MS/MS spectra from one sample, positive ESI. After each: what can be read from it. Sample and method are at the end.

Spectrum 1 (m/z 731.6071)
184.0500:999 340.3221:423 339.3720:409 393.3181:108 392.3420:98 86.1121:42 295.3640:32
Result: Tentative composition C41H84N2O6P+. This scan alone may not settle the call. RT = 30.2 min

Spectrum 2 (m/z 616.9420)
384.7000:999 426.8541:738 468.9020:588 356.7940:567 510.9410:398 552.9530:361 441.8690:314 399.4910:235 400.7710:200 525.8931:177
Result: Likely inorganic or metal-containing ion. RT = 30.1 min

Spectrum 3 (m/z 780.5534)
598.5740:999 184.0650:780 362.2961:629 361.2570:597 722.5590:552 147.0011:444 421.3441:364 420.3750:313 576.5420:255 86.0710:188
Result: A weak lead: PC 34:2, C42H80NO8P, [M+Na]+. Another ion of the same compound would help confirm this. RT = 30.2 min.
Peak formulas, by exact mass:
598.5740 = C37H76NO4+

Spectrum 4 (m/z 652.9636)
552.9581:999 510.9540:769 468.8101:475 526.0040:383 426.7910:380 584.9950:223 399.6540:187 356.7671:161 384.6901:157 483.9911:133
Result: Likely inorganic or metal-containing ion. RT = 30.2 min

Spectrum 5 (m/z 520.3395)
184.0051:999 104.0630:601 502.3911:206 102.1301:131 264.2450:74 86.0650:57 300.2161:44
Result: Ion formula C26H51NO7P+; adduct and structure open. This scan alone may not settle the call. Some main peaks are unassigned, so the spectrum may be mixed. RT = 30.1 min

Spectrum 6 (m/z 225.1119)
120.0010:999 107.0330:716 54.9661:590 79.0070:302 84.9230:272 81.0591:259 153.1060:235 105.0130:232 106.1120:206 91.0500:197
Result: Ion formula C12H17O4+; adduct and structure open. This scan alone may not settle the call. Some main peaks are unassigned, so the spectrum may be mixed. RT = 30.1 min

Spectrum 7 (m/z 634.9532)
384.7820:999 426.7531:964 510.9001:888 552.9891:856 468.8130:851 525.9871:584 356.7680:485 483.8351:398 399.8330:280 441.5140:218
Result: Likely inorganic or metal-containing ion. RT = 30.2 min

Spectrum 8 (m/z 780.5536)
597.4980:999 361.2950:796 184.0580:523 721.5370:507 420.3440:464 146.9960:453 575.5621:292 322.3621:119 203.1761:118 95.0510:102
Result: A weak lead: PC 34:2, C42H80NO8P, [M+Na]+. Another ion of the same compound would help confirm this. RT = 30.2 min.
Peak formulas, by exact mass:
420.3440 = C24H47NNaO3+
361.2950 = C20H41O5+
184.0580 = C6H11NNaO4+

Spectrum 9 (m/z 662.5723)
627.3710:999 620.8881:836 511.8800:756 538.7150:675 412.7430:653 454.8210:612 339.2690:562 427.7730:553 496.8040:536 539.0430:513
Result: Tentative composition C41H76NO5+. Some main peaks are unassigned, so the spectrum may be mixed. RT = 30.2 min

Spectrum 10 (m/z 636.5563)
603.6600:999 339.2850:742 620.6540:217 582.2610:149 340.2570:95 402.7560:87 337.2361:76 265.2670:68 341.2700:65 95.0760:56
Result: Tentative composition C39H74NO5+. Some main peaks are unassigned, so the spectrum may be mixed. RT = 30.2 min

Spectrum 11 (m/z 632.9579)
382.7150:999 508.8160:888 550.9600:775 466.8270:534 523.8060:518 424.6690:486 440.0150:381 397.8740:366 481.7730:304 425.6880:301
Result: Likely inorganic or metal-containing ion. RT = 30.2 min

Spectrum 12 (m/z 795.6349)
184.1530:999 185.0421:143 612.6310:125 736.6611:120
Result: Tentative composition C44H89N2NaO6P+. Another ion of the same compound would help confirm this. RT = 30.2 min

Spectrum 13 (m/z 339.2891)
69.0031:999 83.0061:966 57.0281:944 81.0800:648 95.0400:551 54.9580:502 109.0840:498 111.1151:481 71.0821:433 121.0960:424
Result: Ion formula C21H39O3+; adduct and structure open. This scan alone may not settle the call. Some main peaks are unassigned, so the spectrum may be mixed. RT = 30.2 min

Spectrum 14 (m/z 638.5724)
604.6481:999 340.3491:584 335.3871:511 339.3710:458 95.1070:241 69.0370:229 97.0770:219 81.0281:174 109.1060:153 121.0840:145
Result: Tentative composition C39H76NO5+. This scan alone may not settle the call. Some main peaks are unassigned, so the spectrum may be mixed. RT = 30.2 min

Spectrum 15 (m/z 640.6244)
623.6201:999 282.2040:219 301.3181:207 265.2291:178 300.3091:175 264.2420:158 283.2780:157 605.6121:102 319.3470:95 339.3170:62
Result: Ion C40H82NO4+, likely [M+H]+ of C40H81NO4; structure open. RT = 30.2 min

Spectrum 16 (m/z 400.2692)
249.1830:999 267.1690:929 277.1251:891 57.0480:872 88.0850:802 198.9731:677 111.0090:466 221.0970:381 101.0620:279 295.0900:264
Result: Tentative composition C21H38NO6+. Some main peaks are unassigned, so the spectrum may be mixed. RT = 30.1 min

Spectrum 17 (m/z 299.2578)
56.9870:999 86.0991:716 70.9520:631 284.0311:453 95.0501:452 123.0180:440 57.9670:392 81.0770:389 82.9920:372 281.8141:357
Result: Tentative composition C18H35O3+. Some main peaks are unassigned, so the spectrum may be mixed. RT = 30.2 min

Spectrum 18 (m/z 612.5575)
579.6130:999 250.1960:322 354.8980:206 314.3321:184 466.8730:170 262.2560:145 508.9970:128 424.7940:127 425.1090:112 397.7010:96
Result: Tentative composition C37H74NO5+. This scan alone may not settle the call. Some main peaks are unassigned, so the spectrum may be mixed. RT = 30.2 min

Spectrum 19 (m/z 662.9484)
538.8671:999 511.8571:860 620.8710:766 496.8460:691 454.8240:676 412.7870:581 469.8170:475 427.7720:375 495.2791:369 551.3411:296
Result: Likely inorganic or metal-containing ion. RT = 30.2 min

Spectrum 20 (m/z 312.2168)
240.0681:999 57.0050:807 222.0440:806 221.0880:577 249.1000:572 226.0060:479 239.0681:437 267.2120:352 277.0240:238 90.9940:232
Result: Tentative composition C17H30NO4+. This scan alone may not settle the call. Some main peaks are unassigned, so the spectrum may be mixed. RT = 30.2 min

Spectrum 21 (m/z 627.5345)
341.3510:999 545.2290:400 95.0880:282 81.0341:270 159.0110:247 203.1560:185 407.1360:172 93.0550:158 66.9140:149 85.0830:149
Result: Tentative composition C41H71O4+. Some main peaks are unassigned, so the spectrum may be mixed. RT = 30.2 min

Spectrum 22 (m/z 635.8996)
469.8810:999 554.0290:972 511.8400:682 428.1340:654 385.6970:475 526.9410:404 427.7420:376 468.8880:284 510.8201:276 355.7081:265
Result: Likely inorganic or metal-containing ion. RT = 30.2 min

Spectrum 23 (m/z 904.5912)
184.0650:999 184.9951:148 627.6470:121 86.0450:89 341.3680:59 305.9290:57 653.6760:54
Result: A weak lead: PI 38:4, C47H83O13P, [M+NH4]+. RT = 30.2 min

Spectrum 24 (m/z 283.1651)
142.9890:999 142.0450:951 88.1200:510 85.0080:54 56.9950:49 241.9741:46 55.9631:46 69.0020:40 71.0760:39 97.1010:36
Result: Tentative composition C14H23N2O4+. This scan alone may not settle the call. Some main peaks are unassigned, so the spectrum may be mixed. RT = 30.2 min

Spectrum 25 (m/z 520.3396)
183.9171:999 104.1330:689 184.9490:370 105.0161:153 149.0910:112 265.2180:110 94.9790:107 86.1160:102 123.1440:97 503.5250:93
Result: Tentative composition C26H51NO7P+. This scan alone may not settle the call. Some main peaks are unassigned, so the spectrum may be mixed. RT = 30.2 min

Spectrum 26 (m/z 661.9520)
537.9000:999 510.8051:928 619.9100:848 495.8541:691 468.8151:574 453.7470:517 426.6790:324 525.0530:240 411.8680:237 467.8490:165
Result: Likely inorganic or metal-containing ion. RT = 30.2 min

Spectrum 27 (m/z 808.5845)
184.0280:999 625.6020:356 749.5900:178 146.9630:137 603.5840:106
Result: Tentative composition C46H83NO8P+. RT = 30.2 min.
Peak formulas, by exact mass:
184.0280 = C8H9O3P+•

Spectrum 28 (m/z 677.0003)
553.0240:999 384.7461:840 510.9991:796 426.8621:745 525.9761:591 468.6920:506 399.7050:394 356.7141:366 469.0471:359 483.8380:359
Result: Likely inorganic or metal-containing ion. RT = 30.2 min

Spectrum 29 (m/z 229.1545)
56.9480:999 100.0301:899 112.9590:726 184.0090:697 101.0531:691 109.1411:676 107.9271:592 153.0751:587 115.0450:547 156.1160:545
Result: Tentative composition C11H21N2O3+. This scan alone may not settle the call. Some main peaks are unassigned, so the spectrum may be mixed. RT = 30.2 min

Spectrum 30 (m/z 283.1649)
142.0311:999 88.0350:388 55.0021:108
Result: Tentative composition C14H23N2O4+. This scan alone may not settle the call. Some main peaks are unassigned, so the spectrum may be mixed. RT = 30.2 min

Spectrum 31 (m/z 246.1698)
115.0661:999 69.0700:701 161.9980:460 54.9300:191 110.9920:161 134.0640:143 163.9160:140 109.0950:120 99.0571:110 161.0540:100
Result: Tentative composition C12H24NO4+. Some main peaks are unassigned, so the spectrum may be mixed. RT = 30.2 min

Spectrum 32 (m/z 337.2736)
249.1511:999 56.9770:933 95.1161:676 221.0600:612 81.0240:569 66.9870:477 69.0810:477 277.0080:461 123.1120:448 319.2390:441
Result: Tentative composition C21H37O3+. Some main peaks are unassigned, so the spectrum may be mixed. RT = 30.1 min

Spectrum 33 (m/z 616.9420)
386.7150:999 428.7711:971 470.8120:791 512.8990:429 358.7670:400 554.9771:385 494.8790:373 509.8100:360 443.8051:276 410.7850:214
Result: Likely inorganic or metal-containing ion. RT = 30.2 min

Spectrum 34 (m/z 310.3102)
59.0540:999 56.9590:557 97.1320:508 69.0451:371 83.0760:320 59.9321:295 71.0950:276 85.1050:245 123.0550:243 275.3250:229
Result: No formula scored well. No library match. RT = 30.2 min

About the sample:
Organism: Homo sapiens
Acquired on: Orbitrap Eclipse
Preparation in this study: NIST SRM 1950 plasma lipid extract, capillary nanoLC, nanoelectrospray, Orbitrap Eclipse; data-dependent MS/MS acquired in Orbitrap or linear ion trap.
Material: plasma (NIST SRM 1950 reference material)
Method: MS/MS in quadrupole linear ion trap
Data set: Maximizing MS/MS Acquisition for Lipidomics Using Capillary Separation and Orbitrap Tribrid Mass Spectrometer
Keywords: lipidomics, nanoLC, tribrid instrument
MassIVE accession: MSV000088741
